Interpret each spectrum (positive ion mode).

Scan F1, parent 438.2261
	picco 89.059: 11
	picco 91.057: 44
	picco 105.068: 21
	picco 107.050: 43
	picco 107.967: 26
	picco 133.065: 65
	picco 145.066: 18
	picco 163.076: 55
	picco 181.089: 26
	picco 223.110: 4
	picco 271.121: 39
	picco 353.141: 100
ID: Tentative composition C26H32NO5+. Estimated probability 0.68. Observed at 714 s.
Annotated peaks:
163.076 C10H11O2+
145.066 C10H9O+
133.065 C9H9O+
107.050 C7H7O+
105.068 C8H9+

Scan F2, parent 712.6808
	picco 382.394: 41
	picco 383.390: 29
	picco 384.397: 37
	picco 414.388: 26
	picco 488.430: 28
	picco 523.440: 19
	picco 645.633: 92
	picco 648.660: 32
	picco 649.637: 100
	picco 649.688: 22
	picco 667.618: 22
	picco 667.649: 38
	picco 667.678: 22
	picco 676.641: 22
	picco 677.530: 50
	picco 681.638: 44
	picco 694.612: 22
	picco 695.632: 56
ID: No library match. Formula: undetermined. Precursor loses CH5N to 681.638. Observed at 693 s.

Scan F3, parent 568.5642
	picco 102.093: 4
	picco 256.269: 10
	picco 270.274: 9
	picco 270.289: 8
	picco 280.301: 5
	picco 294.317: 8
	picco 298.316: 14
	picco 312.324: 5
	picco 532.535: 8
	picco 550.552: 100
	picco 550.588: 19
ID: Ion C36H74NO3+, likely [M+H]+ of C36H73NO3; structure open. A better scan would help confirm this. Estimated probability 0.71. Observed at 712 s.
Annotated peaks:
550.552 C36H72NO2+ loss of H2O
312.324 C20H42NO+
294.317 C20H40N+
280.301 C19H38N+

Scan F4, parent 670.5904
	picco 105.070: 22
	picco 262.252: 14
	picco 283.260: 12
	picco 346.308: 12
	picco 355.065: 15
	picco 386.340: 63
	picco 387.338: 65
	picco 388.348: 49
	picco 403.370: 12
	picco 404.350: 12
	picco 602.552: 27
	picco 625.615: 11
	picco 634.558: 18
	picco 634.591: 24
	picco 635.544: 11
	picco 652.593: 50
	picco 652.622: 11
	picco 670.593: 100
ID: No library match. Formula: undetermined. Low-mass fragments fit 105.070 C8H9+. Observed at 708 s.

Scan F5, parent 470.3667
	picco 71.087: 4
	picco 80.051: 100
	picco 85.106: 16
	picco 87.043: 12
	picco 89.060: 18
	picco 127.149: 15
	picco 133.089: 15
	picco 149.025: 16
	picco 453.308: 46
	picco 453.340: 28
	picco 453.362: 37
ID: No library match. Formula: undetermined. Precursor loses NH3 to 453.340. Low-mass fragments fit 127.149 C9H19+, 89.060 C4H9O2+, 87.043 C4H7O2+. Commonly read as 89.060 (polyethylene glycol unit), though other structures fit. Observed at 716 s.

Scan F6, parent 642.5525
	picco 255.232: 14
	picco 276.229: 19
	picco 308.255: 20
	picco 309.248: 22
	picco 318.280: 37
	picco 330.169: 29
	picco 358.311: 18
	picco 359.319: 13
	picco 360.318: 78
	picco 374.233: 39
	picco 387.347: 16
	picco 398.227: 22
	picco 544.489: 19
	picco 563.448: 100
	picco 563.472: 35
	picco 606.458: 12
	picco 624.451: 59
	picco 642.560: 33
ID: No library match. Formula: undetermined. Observed at 693 s.

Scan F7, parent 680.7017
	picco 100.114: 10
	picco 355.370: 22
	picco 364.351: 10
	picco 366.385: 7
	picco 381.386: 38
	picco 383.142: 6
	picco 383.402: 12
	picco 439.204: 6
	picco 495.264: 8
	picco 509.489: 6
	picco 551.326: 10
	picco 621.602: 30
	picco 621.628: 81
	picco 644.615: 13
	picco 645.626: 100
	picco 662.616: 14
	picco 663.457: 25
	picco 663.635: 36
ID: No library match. Formula: undetermined. Precursor loses C3H9N to 621.628. Low-mass fragments fit 100.114 C6H14N+. Observed at 710 s.

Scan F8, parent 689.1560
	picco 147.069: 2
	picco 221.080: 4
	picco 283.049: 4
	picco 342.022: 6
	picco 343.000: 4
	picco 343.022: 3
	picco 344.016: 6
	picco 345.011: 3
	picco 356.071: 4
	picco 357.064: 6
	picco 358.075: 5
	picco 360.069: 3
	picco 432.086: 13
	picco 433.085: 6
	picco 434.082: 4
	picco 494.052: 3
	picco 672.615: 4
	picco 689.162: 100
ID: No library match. Tentative formulas, best first: C22H34N4O19P+ (score 0.10, explains 95%). Observed at 671 s.

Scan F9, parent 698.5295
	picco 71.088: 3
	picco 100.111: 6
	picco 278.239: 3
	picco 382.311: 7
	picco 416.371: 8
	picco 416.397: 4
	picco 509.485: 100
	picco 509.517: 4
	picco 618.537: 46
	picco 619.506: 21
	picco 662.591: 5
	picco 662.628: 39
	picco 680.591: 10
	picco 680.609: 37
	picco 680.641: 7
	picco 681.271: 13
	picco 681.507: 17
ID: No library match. Formula: undetermined. Precursor loses NH3 to 681.507. Low-mass fragments fit 100.111 C6H14N+. Observed at 715 s.

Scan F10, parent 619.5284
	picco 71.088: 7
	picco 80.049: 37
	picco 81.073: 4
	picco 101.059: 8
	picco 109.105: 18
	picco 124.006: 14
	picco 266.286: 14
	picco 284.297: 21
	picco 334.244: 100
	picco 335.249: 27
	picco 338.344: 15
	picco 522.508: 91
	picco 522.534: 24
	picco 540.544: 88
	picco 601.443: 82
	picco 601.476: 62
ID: Ion formula C39H71O5+; adduct and structure open. This ion alone may not settle the call. Observed at 691 s.

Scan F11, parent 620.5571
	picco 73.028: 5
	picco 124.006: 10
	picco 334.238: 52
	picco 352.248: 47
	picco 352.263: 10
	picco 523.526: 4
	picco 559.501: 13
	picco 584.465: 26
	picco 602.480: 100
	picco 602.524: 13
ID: Ion formula C37H75NNaO4+; adduct and structure open. This ion alone may not settle the call. Observed at 689 s.

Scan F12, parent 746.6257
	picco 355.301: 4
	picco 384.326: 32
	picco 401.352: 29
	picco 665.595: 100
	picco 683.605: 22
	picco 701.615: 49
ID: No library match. Tentative formulas, best first: C46H84NO6+ (score 0.24, explains 95%). Observed at 681 s.

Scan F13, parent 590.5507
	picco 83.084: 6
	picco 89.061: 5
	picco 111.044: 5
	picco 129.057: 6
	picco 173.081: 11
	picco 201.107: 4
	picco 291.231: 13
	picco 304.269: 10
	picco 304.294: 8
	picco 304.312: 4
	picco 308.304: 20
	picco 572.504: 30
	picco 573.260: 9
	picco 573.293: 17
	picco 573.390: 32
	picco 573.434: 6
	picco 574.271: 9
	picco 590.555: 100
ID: Ion formula C38H72NO3+; adduct and structure open. This ion alone may not settle the call. Observed at 700 s.

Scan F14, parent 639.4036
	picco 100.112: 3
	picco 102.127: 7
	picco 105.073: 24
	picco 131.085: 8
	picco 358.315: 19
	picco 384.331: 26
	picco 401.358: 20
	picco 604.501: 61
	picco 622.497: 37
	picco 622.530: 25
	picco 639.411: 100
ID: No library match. Formula: undetermined. Low-mass fragments fit 102.127 C6H16N+, 100.112 C6H14N+. Observed at 681 s.

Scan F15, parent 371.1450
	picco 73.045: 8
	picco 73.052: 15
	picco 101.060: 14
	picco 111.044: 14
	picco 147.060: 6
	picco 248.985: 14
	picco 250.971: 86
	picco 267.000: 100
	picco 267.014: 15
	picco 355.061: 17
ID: Reads as siloxane background ion. Estimated probability 0.95. Observed at 710 s.

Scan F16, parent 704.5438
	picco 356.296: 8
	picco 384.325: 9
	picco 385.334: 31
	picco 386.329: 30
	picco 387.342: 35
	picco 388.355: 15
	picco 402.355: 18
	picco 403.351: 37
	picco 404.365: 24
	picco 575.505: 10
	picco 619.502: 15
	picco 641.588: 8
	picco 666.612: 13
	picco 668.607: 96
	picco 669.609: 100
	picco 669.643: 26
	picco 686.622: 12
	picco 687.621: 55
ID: Tentative composition C40H75NNaO7+. This ion alone may not settle the call. Observed at 691 s.

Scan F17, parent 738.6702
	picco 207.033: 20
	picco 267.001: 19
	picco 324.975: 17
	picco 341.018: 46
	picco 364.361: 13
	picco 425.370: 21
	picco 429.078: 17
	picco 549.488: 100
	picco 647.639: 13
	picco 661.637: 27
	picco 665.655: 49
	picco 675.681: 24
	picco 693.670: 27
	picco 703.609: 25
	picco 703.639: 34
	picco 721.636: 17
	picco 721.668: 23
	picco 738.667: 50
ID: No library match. Formula: undetermined. Precursor loses H2O + NH3 to 703.639. Observed at 672 s.

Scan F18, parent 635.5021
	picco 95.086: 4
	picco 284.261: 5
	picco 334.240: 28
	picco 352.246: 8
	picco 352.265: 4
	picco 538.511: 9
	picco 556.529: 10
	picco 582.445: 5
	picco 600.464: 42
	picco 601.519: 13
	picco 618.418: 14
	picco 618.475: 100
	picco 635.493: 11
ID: Tentative composition C34H71N2O6S+. Estimated probability 0.50. Observed at 685 s.
Annotated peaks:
618.475 C34H68NO6S+ loss of NH3
601.519 C34H69N2O6+ loss of H2S
600.464 C34H66NO5S+ loss of H2O + NH3
556.529 C34H70NO4+ loss of HNO2S
284.261 C17H34NO2+

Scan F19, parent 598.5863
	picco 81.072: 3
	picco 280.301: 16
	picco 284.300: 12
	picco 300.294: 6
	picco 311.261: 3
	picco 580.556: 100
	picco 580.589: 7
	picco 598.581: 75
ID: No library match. Tentative formulas, best first: C41H76NO+ (score 0.12, explains 57%). Observed at 687 s.

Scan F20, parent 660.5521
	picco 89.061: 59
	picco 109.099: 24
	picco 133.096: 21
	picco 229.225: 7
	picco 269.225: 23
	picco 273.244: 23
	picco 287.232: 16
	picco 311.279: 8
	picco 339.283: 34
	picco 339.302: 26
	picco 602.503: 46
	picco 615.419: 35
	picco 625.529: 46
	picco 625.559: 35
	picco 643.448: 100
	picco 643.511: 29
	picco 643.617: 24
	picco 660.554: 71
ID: Tentative composition C41H74NO5+. A better scan would help confirm this. Observed at 672 s.

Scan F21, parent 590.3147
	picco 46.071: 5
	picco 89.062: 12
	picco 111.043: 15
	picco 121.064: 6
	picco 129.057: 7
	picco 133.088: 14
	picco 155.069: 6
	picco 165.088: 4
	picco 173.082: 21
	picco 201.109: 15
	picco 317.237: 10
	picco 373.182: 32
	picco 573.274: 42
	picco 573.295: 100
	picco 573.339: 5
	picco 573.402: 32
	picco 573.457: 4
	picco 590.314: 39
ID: Ion C28H48NO12+, likely [M+NH4]+ of C28H44O12; structure open. Estimated probability 0.88. Observed at 711 s.
Annotated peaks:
590.314 C28H48NO12+ (precursor)
573.295 C28H45O12+ loss of NH3
373.182 C18H29O8+
173.082 C8H13O4+
121.064 C8H9O+
111.043 C6H7O2+
Candidates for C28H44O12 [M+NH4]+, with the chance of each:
O=C1CCCCC(=O)OCCCCOC(=O)CCC(=O)OCCCCOC(=O)CCCCC(=O)OCCCCO1 (in silico), p=0.11
something else, p=0.89

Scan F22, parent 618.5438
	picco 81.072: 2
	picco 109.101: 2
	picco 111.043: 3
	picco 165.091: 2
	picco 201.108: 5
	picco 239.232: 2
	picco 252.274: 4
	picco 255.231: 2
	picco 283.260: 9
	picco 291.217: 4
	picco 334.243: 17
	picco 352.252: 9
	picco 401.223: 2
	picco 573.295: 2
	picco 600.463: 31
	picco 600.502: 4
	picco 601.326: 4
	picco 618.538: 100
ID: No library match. Formula: undetermined. Low-mass fragments fit 109.101 C8H13+. Observed at 682 s.

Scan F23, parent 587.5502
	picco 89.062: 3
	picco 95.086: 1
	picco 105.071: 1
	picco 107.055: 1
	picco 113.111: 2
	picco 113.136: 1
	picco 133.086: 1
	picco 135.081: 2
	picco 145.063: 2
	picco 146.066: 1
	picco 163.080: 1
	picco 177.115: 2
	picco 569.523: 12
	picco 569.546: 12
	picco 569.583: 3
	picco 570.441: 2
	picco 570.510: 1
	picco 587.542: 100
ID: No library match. Tentative formulas, best first: C38H71N2O2+ (score 0.52, explains 55%). The first would be C38H70N2O2 as [M+H]+. Assuming C38H71N2O2+: assigned ions: 569.546 C38H69N2O+, 145.063 C10H9O+, 135.081 C9H11O+, 105.071 C8H9+, 95.086 C7H11+. Observed at 696 s.

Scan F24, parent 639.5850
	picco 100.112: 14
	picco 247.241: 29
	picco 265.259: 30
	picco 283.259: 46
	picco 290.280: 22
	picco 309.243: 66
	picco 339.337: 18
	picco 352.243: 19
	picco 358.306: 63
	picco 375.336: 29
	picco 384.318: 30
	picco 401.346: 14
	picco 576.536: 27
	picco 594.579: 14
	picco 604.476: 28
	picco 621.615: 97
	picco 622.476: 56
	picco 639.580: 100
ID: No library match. Formula: undetermined. Low-mass fragments fit 100.112 C6H14N+. Observed at 676 s.

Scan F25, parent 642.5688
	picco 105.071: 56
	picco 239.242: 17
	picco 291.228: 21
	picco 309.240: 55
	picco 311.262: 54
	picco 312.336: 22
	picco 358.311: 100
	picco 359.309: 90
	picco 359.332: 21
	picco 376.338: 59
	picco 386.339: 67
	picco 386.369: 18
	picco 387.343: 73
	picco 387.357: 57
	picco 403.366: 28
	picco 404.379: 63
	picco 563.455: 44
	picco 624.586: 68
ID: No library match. Formula: undetermined. Low-mass fragments fit 105.071 C8H9+. Observed at 707 s.

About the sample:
Source given for the study: unidentified soil organisms
Acquired on: TripleTOF 5600
Study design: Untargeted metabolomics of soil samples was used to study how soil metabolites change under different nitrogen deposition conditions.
Material: soil
Method: positive mode, TripleTOF 5600
Data set: Nitrogen deposition soil samples
Tags: untargeted soil metabolomics
Repository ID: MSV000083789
